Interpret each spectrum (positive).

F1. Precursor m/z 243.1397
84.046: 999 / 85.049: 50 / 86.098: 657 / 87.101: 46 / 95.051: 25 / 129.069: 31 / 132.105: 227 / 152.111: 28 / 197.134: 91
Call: Small ions: 86.098 C5H12N+. tR 2.6 min.

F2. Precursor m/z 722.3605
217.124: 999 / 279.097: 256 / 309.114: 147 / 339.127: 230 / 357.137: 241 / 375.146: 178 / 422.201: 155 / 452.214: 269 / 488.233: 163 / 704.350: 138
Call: Ranked ion formulas (unconfirmed): C33H56NO16+, score 0.73; C46H48N3O5+, score 0.13. Precursor loses H2O to 704.350. tR 2.7 min.

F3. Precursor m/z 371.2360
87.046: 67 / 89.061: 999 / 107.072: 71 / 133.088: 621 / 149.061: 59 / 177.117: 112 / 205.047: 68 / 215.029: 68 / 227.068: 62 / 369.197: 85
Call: Small ions: 89.061 C4H9O2+, 87.046 C4H7O2+. tR 2.8 min.

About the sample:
Species: Homo sapiens
Mass spectrometer: maXis
Preparation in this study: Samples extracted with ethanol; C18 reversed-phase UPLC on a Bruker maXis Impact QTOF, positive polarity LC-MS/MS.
Clinical group: healthy late preterm infant
Method: C18 RP-UPLC maXis Impact positive mode
Material: feces
Keywords: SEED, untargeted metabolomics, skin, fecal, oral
